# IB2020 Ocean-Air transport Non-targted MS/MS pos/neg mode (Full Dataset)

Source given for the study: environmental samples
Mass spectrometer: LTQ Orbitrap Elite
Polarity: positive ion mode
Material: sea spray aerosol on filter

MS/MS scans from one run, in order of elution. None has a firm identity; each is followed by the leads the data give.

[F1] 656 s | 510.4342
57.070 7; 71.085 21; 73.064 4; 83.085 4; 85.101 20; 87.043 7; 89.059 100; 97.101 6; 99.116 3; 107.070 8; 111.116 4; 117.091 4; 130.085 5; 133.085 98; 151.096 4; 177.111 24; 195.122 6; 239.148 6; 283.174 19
[M+NH4]+ of C27H56O7; a weak lead is CCCCCCCCCCCCCCCOCCOCCOCCOCCOCCOCCO or something close to it.
Structure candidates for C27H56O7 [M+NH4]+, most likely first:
  CCCCCCCCCCCCCCCOCCOCCOCCOCCOCCOCCO: 63%
  other: 37%
Peaks:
  283.174: C12H27O7+
  239.148: C10H23O6+
  195.122: C8H19O5+
  151.096: C6H15O4+
  111.116: C8H15+
  107.070: C4H11O3+
  97.101: C7H13+
  87.043: C4H7O2+
  85.101: C6H13+
  71.085: C5H11+
  57.070: C4H9+

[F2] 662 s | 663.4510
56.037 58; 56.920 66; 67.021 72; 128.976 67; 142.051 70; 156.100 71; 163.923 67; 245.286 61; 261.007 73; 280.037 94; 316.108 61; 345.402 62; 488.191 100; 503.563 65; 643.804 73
Composition C42H64O4P+; not identified further. This scan alone may not settle the call.

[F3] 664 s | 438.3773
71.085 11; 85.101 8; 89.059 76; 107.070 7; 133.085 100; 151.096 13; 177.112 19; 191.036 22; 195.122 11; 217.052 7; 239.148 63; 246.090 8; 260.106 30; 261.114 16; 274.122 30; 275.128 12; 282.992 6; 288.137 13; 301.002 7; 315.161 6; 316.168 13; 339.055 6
Best ion formula, uncertain: C23H52NO6+.
Peaks:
  239.148: C10H23O6+
  195.122: C8H19O5+
  151.096: C6H15O4+
  107.070: C4H11O3+
  85.101: C6H13+
  71.085: C5H11+

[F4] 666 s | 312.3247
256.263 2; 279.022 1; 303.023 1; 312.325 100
C20H42NO+; most likely C20H41NO as [M+H]+. No structure assigned.
Peaks:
  312.325: precursor
  256.263: C16H34NO+ (C4H8 lost)

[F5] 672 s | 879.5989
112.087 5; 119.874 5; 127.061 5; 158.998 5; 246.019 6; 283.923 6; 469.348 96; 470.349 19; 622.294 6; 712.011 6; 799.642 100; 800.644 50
Best ion formula, uncertain: C44H88NaO15+. Another ion of the same compound would help confirm this. Some main peaks are unassigned, so the spectrum may be mixed.

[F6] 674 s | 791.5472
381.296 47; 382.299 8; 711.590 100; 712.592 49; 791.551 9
Best ion formula, uncertain: C40H80NaO13+. Another ion of the same compound would help confirm this. Some main peaks are unassigned, so the spectrum may be mixed.

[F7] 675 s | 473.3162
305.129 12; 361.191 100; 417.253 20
Best ion formula, uncertain: C29H46O3P+. Class: Benzene and substituted derivatives.
Structure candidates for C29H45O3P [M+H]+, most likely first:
  CC(C)(C)c1ccc(OP(C)(=O)Oc2ccc(C(C)(C)C)cc2C(C)(C)C)c(C(C)(C)C)c1: 30%
  bis(2,4-ditert-butylphenyl) methyl phosphite, COP(Oc1ccc(C(C)(C)C)cc1C(C)(C)C)Oc1ccc(C(C)(C)C)cc1C(C)(C)C: 11%
  Cc1cc(C(C)(C)C)c(OP(O)Oc2ccc(C(C)(C)C)cc2C(C)(C)C)c(C(C)(C)C)c1: 4%
  Cc1cc(C(C)(C)C)cc(C(C)(C)C)c1OP(O)Oc1ccc(C(C)(C)C)cc1C(C)(C)C: 3%
  other: 52%
Peaks:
  417.253: C25H38O3P+ (C4H8 lost)
  361.191: C21H30O3P+
  305.129: C17H22O3P+

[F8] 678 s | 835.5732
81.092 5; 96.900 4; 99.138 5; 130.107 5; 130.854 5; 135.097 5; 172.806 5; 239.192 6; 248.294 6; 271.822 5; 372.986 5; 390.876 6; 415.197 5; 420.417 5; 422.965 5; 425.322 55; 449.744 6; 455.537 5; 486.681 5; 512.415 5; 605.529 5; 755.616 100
Best ion formula, uncertain: C42H84NaO14+. Another ion of the same compound would help confirm this. Some main peaks are unassigned, so the spectrum may be mixed.

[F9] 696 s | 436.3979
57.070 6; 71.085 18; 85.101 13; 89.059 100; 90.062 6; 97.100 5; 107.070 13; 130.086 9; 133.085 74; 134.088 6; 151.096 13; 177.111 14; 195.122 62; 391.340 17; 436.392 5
[M+NH4]+ of C24H50O5; a weak lead is 2-[2-[2-(2-hexadecoxyethoxy)ethoxy]ethoxy]ethanol, CCCCCCCCCCCCCCCCOCCOCCOCCOCCO or something close to it. Class: Organooxygen compounds.
Structure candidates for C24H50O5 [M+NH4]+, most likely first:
  2-[2-[2-(2-hexadecoxyethoxy)ethoxy]ethoxy]ethanol, CCCCCCCCCCCCCCCCOCCOCCOCCOCCO: 58%
  other: 42%
Peaks:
  391.340: C22H47O5+ (C2H7N lost)
  195.122: C8H19O5+
  151.096: C6H15O4+
  107.070: C4H11O3+
  97.100: C7H13+
  85.101: C6H13+
  71.085: C5H11+
  57.070: C4H9+

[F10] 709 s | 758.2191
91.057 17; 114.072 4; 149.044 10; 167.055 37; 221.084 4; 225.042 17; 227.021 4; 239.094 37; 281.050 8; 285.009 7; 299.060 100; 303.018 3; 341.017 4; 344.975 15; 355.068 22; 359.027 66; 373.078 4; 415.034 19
Reads as siloxane background ion.

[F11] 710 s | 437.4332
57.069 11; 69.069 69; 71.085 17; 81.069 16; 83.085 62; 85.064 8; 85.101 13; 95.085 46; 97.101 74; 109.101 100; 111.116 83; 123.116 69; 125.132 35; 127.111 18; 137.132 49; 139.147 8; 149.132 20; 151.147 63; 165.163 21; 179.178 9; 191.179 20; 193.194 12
C29H57O2+; most likely C29H56O2 as [M+H]+. No structure assigned.
Peaks:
  193.194: C14H25+
  191.179: C14H23+
  179.178: C13H23+
  165.163: C12H21+
  151.147: C11H19+
  149.132: C11H17+
  139.147: C10H19+
  137.132: C10H17+
  127.111: C8H15O+
  125.132: C9H17+
  123.116: C9H15+
  111.116: C8H15+
  109.101: C8H13+
  97.101: C7H13+
  95.085: C7H11+
  85.101: C6H13+
  85.064: C5H9O+
  83.085: C6H11+
  81.069: C6H9+
  71.085: C5H11+
  69.069: C5H9+
  57.069: C4H9+

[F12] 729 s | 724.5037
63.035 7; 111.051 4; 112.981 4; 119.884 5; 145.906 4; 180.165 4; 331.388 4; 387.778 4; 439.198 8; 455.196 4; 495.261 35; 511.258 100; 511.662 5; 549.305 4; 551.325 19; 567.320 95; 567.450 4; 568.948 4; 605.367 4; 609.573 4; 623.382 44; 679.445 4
Ranked ion formulas (unconfirmed): C44H71NO5P+, score 0.18.

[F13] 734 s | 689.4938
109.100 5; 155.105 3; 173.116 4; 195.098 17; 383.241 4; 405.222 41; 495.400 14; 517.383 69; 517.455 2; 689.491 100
Best ion formula, uncertain: C39H70NaO8+.
Peaks:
  689.491: precursor
  517.383: C30H54NaO5+
  495.400: C28H56NaO5+
  405.222: C21H34NaO6+
  383.241: C21H35O6+
  195.098: C9H16NaO3+
  173.116: C9H17O3+
  155.105: C9H15O2+
  109.100: C8H13+

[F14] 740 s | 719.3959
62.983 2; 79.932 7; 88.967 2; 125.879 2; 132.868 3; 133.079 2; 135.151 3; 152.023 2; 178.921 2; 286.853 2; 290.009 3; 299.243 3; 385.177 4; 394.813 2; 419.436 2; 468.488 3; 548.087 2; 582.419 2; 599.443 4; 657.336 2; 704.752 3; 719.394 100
Best ion formula, uncertain: C37H60NaO12+. This scan alone may not settle the call.

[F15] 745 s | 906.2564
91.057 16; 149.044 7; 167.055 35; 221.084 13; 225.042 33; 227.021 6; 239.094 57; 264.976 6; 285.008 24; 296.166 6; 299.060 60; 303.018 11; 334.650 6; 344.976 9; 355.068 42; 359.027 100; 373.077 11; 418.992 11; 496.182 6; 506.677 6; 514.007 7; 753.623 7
Reads as siloxane background ion.

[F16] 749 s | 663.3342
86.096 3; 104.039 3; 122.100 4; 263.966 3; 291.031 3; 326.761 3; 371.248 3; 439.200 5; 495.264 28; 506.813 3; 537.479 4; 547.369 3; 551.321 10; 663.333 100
Best ion formula, uncertain: C31H47N6O10+. The call may need more than this one scan.
Structure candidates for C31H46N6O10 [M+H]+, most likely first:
  CC(NC(=O)C1CCCN1C(=O)C(NC(=O)C(Cc1ccccc1)NC(=O)C(N)CCC(=O)O)C(C)O)C(=O)NC(C(=O)O)C(C)C (in silico): 10%
  other: 90%
Peaks:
  663.333: precursor
  495.264: C20H39N4O10+
  439.200: C28H27N2O3+
  371.248: C14H35N4O7+
  291.031: C6H7N6O8+
  86.096: C5H12N+

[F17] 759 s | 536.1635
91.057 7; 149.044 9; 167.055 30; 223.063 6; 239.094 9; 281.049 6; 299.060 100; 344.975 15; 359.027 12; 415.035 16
Reads as siloxane background ion.

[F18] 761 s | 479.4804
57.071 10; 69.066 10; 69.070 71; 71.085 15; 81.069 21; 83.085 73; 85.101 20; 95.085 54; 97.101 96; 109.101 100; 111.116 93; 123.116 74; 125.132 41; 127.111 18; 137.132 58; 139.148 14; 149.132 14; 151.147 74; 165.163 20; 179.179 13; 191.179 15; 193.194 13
A weak lead: FA 32:1, C32H62O2, [M+H]+.
Peaks:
  193.194: C14H25+
  191.179: C14H23+
  179.179: C13H23+
  165.163: C12H21+
  151.147: C11H19+
  149.132: C11H17+
  139.148: C10H19+
  137.132: C10H17+
  127.111: C8H15O+
  125.132: C9H17+
  123.116: C9H15+
  111.116: C8H15+
  109.101: C8H13+
  97.101: C7H13+
  95.085: C7H11+
  85.101: C6H13+
  83.085: C6H11+
  81.069: C6H9+
  71.085: C5H11+
  69.070: C5H9+
  57.071: C4H9+

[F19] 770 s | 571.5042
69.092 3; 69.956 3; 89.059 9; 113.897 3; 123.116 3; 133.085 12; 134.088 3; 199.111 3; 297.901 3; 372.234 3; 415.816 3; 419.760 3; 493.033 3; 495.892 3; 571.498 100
By mass alone: 133.085 C6H13O3+, 89.059 C4H9O2+. Possible markers: 133.085 (polyethylene glycol unit), 89.059 (polyethylene glycol unit).

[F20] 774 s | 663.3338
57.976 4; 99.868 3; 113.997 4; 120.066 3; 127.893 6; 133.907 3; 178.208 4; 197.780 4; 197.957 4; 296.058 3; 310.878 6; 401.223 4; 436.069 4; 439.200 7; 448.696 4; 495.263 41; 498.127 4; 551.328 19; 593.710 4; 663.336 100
Best ion formula, uncertain: C31H47N6O10+. The call may need more than this one scan.
Structure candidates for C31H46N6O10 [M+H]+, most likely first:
  CC(NC(=O)C1CCCN1C(=O)C(NC(=O)C(Cc1ccccc1)NC(=O)C(N)CCC(=O)O)C(C)O)C(=O)NC(C(=O)O)C(C)C (in silico): 10%
  other: 90%
Peaks:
  663.336: precursor
  495.263: C20H39N4O10+
  401.223: C14H33N4O9+
  120.066: C4H10NO3+

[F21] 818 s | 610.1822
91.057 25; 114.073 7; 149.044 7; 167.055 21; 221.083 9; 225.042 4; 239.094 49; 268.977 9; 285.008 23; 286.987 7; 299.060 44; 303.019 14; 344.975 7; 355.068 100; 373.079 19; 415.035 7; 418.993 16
Reads as siloxane background ion.

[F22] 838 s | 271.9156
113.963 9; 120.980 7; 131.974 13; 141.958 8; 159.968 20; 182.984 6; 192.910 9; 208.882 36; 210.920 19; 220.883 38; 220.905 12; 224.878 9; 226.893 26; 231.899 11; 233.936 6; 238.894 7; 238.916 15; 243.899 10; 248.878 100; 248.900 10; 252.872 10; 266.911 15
Reads as inorganic or metal-containing ion.
